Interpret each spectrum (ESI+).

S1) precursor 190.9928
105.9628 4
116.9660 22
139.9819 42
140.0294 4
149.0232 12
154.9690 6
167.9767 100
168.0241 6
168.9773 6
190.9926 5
Likely inorganic or metal-containing ion. Retention 1.3 min.

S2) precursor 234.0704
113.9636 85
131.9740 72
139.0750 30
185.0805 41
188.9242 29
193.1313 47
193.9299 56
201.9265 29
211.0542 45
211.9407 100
Formula: undetermined. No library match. Retention 1.2 min.

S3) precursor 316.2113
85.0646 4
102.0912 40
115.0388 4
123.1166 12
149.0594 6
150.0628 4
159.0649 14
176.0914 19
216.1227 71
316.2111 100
[M+H]+ of C16H29NO5; best candidate, uncertain: COC(=O)CCC(=O)OCCN1C(C)(C)CC(O)CC1(C)C. Retention 1.2 min.
Chance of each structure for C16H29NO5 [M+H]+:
  COC(=O)CCC(=O)OCCN1C(C)(C)CC(O)CC1(C)C: 64%
  C=C(CC(=O)OC)OOCCN1C(C)(C)CC(O)CC1(C)C: 6%
  COC(=O)CCC(=O)OCCN1C(C)(C)CCC(O)C1(C)C: 3%
  none of these: 27%
Peaks:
  85.0646: C5H9O+
  102.0912: C5H12NO+
  115.0388: C5H7O3+
  123.1166: C9H15+
  149.0594: C9H9O2+
  159.0649: C7H11O4+
  176.0914: C7H14NO4+
  216.1227: C10H18NO4+
  316.2111: C16H30NO5+ precursor

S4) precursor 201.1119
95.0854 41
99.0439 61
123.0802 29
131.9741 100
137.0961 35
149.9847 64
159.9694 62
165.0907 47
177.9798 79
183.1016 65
Tentative composition C10H17O4+. Much of the strong signal is not assigned to this ion. Retention 1.4 min.

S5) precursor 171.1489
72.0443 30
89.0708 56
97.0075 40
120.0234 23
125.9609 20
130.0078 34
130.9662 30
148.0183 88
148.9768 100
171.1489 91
Tentative composition C9H19N2O+. A better scan would help confirm this. Much of the strong signal is not assigned to this ion. Retention 1.2 min.

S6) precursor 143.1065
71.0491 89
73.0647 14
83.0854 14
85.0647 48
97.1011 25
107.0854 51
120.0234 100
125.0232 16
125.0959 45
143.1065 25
Ion C8H15O2+, likely [M+H]+ of C8H14O2; structure open. Retention 1.0 min.
Peaks:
  71.0491: C4H7O+ (C4H8O lost)
  73.0647: C4H9O+ (C4H6O lost)
  83.0854: C6H11+ (C2H4O2 lost)
  85.0647: C5H9O+ (C3H6O lost)
  97.1011: C7H13+ (CH2O2 lost)
  107.0854: C8H11+ (2 H2O lost)
  125.0959: C8H13O+ (H2O lost)
  143.1065: C8H15O2+ precursor

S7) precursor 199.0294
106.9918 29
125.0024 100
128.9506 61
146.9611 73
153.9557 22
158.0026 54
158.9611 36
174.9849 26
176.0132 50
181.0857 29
Formula: undetermined. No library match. Retention 1.1 min.

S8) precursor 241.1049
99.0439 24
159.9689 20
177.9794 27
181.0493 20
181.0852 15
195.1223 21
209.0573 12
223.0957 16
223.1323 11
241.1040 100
Tentative composition C10H18NaO5+. Retention 1.4 min.

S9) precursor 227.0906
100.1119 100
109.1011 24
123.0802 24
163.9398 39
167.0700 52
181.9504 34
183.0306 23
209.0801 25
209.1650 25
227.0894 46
Composition C11H15O5+; not identified further. Likely class: Organooxygen compounds. A better scan would help confirm this. Retention 1.1 min.
Peaks:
  109.1011: C8H13+
  123.0802: C8H11O+
  167.0700: C9H11O3+ (C2H4O2 lost)
  209.0801: C11H13O4+ (H2O lost)
  227.0894: C11H15O5+ precursor

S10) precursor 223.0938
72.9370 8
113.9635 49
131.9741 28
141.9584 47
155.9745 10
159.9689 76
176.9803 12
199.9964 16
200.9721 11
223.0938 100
Tentative composition C10H16NaO4+. This ion alone may not settle the call. Much of the strong signal is not assigned to this ion. Retention 1.2 min.

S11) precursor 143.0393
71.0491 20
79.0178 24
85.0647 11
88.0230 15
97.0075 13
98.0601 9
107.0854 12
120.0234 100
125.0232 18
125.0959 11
Low-mass fragments fit 98.0601 C5H8NO+, 71.0491 C4H7O+. Formula: undetermined. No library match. Retention 1.2 min.

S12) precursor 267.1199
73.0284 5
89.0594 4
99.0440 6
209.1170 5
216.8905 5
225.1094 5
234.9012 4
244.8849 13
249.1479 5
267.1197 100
Ion C12H20NaO5+, likely [M+Na]+ of C12H20O5; structure open. A better scan would help confirm this. Retention 1.1 min.
Peaks:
  73.0284: C3H5O2+
  89.0594: C4H9O2+
  99.0440: C5H7O2+
  209.1170: C12H17O3+ (H3NaO2 lost)
  225.1094: C10H18NaO4+ (C2H2O lost)
  267.1197: C12H20NaO5+ precursor

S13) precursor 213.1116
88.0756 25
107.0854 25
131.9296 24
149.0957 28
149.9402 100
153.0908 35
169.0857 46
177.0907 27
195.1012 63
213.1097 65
Neutral losses: H2O to 195.1012, 2 H2O to 177.0907, C2H4O2 to 153.0908, CH2O2 + H2O to 149.0957. Low-mass fragments fit 149.0957 C10H13O+, 107.0854 C8H11+, 88.0756 C4H10NO+. Formula: undetermined. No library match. Retention 1.2 min.

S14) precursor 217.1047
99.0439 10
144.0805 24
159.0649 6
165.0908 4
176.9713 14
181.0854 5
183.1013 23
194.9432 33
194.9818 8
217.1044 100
Low-mass fragments fit 159.0649 C7H11O4+. Formula: undetermined. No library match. Retention 1.2 min.

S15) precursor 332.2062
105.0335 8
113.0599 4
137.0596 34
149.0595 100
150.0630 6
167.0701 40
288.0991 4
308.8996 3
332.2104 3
Ion C16H30NO6+, likely [M+NH4]+ of C16H26O6; structure open. A better scan would help confirm this. Retention 1.1 min.
Peaks:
  105.0335: C7H5O+
  137.0596: C8H9O2+
  149.0595: C9H9O2+
  167.0701: C9H11O3+

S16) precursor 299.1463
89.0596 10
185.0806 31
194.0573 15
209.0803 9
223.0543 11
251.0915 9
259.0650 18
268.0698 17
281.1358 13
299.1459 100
Tentative composition C13H24NaO6+. Retention 1.4 min.

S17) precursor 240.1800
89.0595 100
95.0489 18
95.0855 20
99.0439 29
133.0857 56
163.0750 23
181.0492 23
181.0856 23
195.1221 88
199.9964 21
Ion C10H26NO5+, likely [M+NH4]+ of C10H22O5; structure open. A better scan would help confirm this. Retention 1.2 min.
Peaks:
  89.0595: C4H9O2+
  95.0489: C6H7O+
  95.0855: C7H11+
  99.0439: C5H7O2+
  195.1221: C8H19O5+ (C2H7N lost)

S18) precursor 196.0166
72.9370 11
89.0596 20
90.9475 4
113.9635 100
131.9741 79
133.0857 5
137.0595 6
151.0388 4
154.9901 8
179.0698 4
Reads as iron adduct ion (FeC6H10N3O+). Retention 1.0 min.

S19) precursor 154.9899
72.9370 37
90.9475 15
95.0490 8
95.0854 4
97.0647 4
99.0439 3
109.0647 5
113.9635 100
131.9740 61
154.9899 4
Likely inorganic or metal-containing ion. Retention 1.2 min.

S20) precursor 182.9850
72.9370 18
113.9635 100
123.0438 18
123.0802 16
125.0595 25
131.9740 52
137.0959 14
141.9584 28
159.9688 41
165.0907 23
Reads as iron adduct ion (FeC5H7N2O2+). A better scan would help confirm this. Retention 1.3 min.

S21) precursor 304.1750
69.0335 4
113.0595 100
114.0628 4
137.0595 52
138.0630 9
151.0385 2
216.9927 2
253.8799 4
Likely C=C(C)C(=O)OCCOCCOCCOC(=O)C(=C)C (C14H22O6, [M+NH4]+). Retention 1.2 min.
Chance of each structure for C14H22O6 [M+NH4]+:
  C=C(C)C(=O)OCCOCCOCCOC(=O)C(=C)C: 76%
  none of these: 24%
Peaks:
  113.0595: C6H9O2+
  137.0595: C8H9O2+

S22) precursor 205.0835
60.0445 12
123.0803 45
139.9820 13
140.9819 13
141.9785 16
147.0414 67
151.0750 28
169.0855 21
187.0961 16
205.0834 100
Tentative composition C10H14NaO3+. Retention 1.3 min.
Peaks:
  123.0803: C8H11O+ (C2H3NaO2 lost)
  147.0414: C7H8NaO2+ (C3H6O lost)
  151.0750: C9H11O2+ (CH3NaO lost)
  169.0855: C9H13O3+ (CHNa lost)
  205.0834: C10H14NaO3+ precursor

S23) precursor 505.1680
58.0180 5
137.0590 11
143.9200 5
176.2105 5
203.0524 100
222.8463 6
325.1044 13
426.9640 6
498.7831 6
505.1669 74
[M+Na]+ of C23H30O11; a weak lead is Hovetrichoside A, COc1cc(C(CO)C(OC2OC(CO)C(O)C(O)C2O)c2ccc(O)c(OC)c2)ccc1O or something close to it. Likely class: Stilbenes. Retention 1.1 min.
Chance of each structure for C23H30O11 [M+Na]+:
  Hovetrichoside A, COc1cc(C(CO)C(OC2OC(CO)C(O)C(O)C2O)c2ccc(O)c(OC)c2)ccc1O: 59%
  none of these: 41%
Peaks:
  137.0590: C8H9O2+
  203.0524: C6H12NaO6+
  325.1044: C17H18NaO5+
  505.1669: C23H30NaO11+ precursor

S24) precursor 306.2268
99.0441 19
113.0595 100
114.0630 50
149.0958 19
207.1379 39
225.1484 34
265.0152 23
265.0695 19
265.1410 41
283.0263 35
Low-mass fragments fit 99.0441 C5H7O2+. Formula: undetermined. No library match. Retention 1.2 min.

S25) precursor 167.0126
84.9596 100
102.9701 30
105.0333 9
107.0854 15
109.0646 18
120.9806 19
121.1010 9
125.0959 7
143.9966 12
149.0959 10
Reads as calcium adduct ion (CaC5H7N2O2+). Retention 1.3 min.

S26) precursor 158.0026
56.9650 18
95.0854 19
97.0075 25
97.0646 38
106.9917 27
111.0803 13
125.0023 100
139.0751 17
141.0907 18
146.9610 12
Formula: undetermined. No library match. Retention 1.3 min.

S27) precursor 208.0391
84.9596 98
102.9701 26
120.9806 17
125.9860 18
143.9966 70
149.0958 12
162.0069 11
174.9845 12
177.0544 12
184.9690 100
Formula: undetermined. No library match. Retention 1.3 min.

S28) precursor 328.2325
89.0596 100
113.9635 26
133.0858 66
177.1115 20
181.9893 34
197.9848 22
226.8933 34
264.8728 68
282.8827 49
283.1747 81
Tentative composition C14H34NO7+. Much of the strong signal is not assigned to this ion. Retention 1.1 min.

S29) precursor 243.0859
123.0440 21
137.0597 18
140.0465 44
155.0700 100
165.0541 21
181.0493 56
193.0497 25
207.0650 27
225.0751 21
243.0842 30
[M+H]+ of C11H14O6; best candidate, uncertain: 2,3-dihydroxy-1-(4-hydroxy-3,5-dimethoxyphenyl)propan-1-one, COc1cc(C(=O)C(O)CO)cc(OC)c1O. Retention 1.1 min.
Chance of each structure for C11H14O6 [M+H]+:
  2,3-dihydroxy-1-(4-hydroxy-3,5-dimethoxyphenyl)propan-1-one, COc1cc(C(=O)C(O)CO)cc(OC)c1O: 53%
  methyl 2-hydroxy-2-(4-hydroxy-3,5-dimethoxyphenyl)acetate, COC(=O)C(O)c1cc(OC)c(O)c(OC)c1: 3%
  none of these: 44%
Peaks:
  123.0440: C7H7O2+
  137.0597: C8H9O2+
  140.0465: C7H8O3+•
  155.0700: C8H11O3+ (C3H4O3 lost)
  165.0541: C9H9O3+ (C2H6O3 lost)
  181.0493: C9H9O4+ (C2H6O2 lost)
  193.0497: C10H9O4+ (CH6O2 lost)
  207.0650: C11H11O4+ (2 H2O lost)
  225.0751: C11H13O5+ (H2O lost)
  243.0842: C11H15O6+ precursor

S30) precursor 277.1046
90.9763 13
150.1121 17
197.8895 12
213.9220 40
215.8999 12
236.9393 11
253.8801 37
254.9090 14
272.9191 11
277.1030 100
Low-mass fragments fit 150.1121 C6H16NO3+. Formula: undetermined. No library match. Retention 1.1 min.

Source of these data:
Source given for the study: built environment
Acquired on: Q Exactive
Extract: 50% ethanol
Material: metal surface swab
Setting: research building
Method: C18 positive ESI Q Exactive Plus
Surface location: water_fountain
Dataset: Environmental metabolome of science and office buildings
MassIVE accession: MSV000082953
